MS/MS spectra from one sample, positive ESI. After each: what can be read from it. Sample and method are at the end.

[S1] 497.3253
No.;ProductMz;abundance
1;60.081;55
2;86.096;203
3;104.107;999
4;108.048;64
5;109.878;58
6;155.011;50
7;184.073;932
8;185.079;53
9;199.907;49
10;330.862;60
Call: Small ions: 104.107 C5H14NO+, 86.096 C5H12N+, 60.081 C3H10N+. It comes off at 6.6 min.

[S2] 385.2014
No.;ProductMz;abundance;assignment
1;69.070;50;C5H9+
2;81.070;49;C6H9+
3;83.086;50;C6H11+
4;95.010;37;
5;95.086;116;C7H11+
6;107.086;46;C8H11+
7;109.101;39;
8;123.117;30;
9;133.101;53;C10H13+
10;141.902;32;
11;144.993;387;C3H6NaO3S+
12;147.117;44;C11H15+
13;149.133;58;C11H17+
14;263.198;55;C15H28NaO2+
15;313.180;999;C15H30NaO3S+ loss of C3H4O2
16;314.182;65;
17;343.222;47;
18;385.199;348;C18H34NaO5S+ (precursor)
Call: Tentative composition C18H34NaO5S+. It comes off at 6.6 min.
Possible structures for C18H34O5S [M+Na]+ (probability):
- CCCCCCCCCCCCOC(=O)CCS(=O)CCC(=O)O (in silico): 0.13
- something else: 0.87

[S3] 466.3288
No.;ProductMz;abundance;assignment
1;57.070;160;C4H9+
2;62.060;999;C2H8NO+
3;69.070;205;C5H9+
4;71.086;154;C5H11+
5;75.044;102;C3H7O2+
6;81.070;167;C6H9+
7;83.086;243;C6H11+
8;95.086;187;C7H11+
9;97.101;257;C7H13+
10;98.984;416;H4O4P+
11;109.101;89;C8H13+
12;111.117;114;C8H15+
13;155.010;315;C3H8O5P+
14;173.021;340;C3H10O6P+
15;293.303;342;
16;311.313;227;
17;313.273;239;C19H37O3+
18;423.288;88;C21H44O6P+ loss of C2H5N
Call: Ion C23H49NO6P+, likely [M+H]+ of C23H48NO6P; structure open. Class: Glycerophospholipids. It comes off at 6.5 min.

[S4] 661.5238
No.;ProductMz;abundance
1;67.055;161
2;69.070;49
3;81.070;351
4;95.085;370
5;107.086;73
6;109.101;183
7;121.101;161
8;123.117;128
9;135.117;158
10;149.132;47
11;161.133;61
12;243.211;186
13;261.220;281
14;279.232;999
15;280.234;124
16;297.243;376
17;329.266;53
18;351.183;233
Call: Formula candidates: C37H73O9+ (87% of fragment height). The first would be C37H72O9 as [M+H]+. If C37H73O9+: main product ions: 297.243 C18H33O3+, 279.232 C18H31O2+, 261.220 C18H29O+, 243.211 C18H27+, 161.133 C12H17+, 149.132 C11H17+, 135.117 C10H15+, 123.117 C9H15+, 121.101 C9H13+, 109.101 C8H13+, 107.086 C8H11+, 95.085 C7H11+, 81.070 C6H9+, 69.070 C5H9+, 67.055 C5H7+. It comes off at 6.5 min.

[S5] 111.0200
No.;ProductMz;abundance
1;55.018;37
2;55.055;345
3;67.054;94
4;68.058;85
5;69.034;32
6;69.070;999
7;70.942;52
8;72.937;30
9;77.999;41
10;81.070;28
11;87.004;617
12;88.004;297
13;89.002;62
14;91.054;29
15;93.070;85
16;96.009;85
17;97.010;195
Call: No confident match or formula. It comes off at 6.5 min.

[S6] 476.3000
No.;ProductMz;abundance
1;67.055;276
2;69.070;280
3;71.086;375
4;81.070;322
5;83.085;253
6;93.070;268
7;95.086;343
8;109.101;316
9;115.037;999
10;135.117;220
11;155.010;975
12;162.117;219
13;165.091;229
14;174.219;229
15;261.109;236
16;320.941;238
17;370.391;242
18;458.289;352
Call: Tentative composition C27H42NO6+. Much of the strong signal is not assigned to this ion. It comes off at 6.6 min.

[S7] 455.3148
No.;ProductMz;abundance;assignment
1;55.055;281;C4H7+
2;81.070;206;C6H9+
3;83.049;316;C5H7O+
4;95.086;396;C7H11+
5;107.085;192;C8H11+
6;109.101;253;C8H13+
7;119.086;262;C9H11+
8;121.101;271;C9H13+
9;145.101;238;C11H13+
10;147.117;222;C11H15+
11;149.096;999;C10H13O+
12;155.010;462;
13;159.117;225;C12H15+
14;161.133;209;C12H17+
15;185.133;297;C14H17+
16;187.149;289;C14H19+
17;205.159;188;C14H21O+
18;409.308;291;
Call: Tentative composition C29H43O4+. It comes off at 6.5 min.
Possible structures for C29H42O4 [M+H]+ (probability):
- CC1(C)CCC2(C(=O)O)CCC3C(=CC(=O)C4C3(C)CCC3C(C)(C)C(=O)CCC34C)C2C1: 0.11
- CC1C(=O)CCC2(C)C3=CC(=O)C4C5CC(C)(C)CCC5(C(=O)O)CCC4(C)C3(C)CCC12: 0.04
- something else: 0.85

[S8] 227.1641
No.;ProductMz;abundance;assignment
1;56.050;134;
2;67.055;747;C5H7+
3;69.070;142;C5H9+
4;79.054;290;C6H7+
5;81.070;999;C6H9+
6;83.086;133;C6H11+
7;91.054;242;C7H7+
8;93.070;728;C7H9+
9;95.086;312;C7H11+
10;97.065;253;C6H9O+
11;107.085;448;C8H11+
12;121.101;276;C9H13+
13;133.101;250;C10H13+ loss of C3H10O3
14;135.117;375;C10H15+ loss of C3H8O3
15;149.132;774;C11H17+ loss of C2H6O3
16;159.117;282;C12H15+ loss of CH8O3
17;194.154;231;
18;195.139;132;
Call: Ion C13H23O3+, likely [M+H]+ of C13H22O3; structure open. Class: Fatty Acyls. It comes off at 6.6 min.

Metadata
Species: Homo sapiens
Mass spectrometer: Q Exactive
Preparation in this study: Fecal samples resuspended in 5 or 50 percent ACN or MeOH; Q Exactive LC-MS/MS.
Sample metadata: material: feces; extract: 50% acetonitrile
Study: Fecal characterization test dataset
